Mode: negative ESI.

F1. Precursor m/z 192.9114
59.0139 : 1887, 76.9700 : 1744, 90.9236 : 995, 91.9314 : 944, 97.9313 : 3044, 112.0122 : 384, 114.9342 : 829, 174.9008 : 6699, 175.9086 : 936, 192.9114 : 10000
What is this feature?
Likely inorganic or metal-containing ion. RT = 9.0 min CE 77.

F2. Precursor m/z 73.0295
44.9982 : 427 <CHO2- loss of C2H4>, 51.4927 : 104, 73.0295 : 10000 <C3H5O2- (precursor)>
Identity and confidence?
Composition C3H5O2-; not identified further. This scan alone may not settle the call. RT = 8.9 min CE 77.
Ranked candidates: propionate, CCC(=O)O as [M-H]-: 10% | Hydroxyacetone, CC(=O)CO as [M-H]-: 5% | Methyl acetate, COC(C)=O as [M-H]-: 3% | Glycerol, OCC(O)CO as [M-H-H2O]-: 3% | none of these: 79%

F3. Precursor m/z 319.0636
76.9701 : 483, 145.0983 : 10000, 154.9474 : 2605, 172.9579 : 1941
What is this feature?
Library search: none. Tentative formulas, best first: C10H16N4O4PS- (89% of fragment height). RT = 8.8 min CE 77.

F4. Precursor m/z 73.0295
40.3321 : 113, 44.9982 : 326 <CHO2- loss of C2H4>, 73.0295 : 10000 <C3H5O2- (precursor)>
What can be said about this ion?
Composition C3H5O2-; not identified further. This scan alone may not settle the call. RT = 8.8 min CE 77.
Ranked candidates for C3H6O2 [M-H]-: propionate, CCC(=O)O: 26% | none of these: 74%

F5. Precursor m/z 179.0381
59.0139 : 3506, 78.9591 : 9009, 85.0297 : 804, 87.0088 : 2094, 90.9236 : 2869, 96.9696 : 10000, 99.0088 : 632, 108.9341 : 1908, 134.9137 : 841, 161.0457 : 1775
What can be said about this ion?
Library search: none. No confident formula. By mass alone: 87.0088 C3H3O3-, 85.0297 C4H5O2-, 59.0139 C2H3O2-. The spectrum may be mixed. RT = 9.0 min CE 77.

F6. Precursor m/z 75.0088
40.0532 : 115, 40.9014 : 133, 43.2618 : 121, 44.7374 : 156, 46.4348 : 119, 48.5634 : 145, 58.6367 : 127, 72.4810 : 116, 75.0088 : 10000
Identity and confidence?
Composition C2H3O3-; not identified further. This scan alone may not settle the call. RT = 8.9 min CE 77.

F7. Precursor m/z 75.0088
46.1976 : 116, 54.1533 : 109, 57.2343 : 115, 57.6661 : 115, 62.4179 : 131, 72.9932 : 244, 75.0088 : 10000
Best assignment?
Composition C2H3O3-; not identified further. This scan alone may not settle the call. RT = 8.9 min CE 77.

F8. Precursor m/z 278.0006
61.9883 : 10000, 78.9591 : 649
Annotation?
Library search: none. Tentative formulas, best first: C7H9N3O5PS- (80% of fragment height). RT = 8.9 min CE 77.

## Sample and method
Sample origin: Mus musculus
Mass spectrometer: Thermo orbitrap exploris 240
Treatment: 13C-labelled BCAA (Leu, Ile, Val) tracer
Genotype: MBC knockout
Material: differentiated brown adipocytes
Time: 2 h
Run details: chromatography: HILIC; ACQUITY UPLC BEH Amide (100 × 2.1mm, 1.7um); Cell
Data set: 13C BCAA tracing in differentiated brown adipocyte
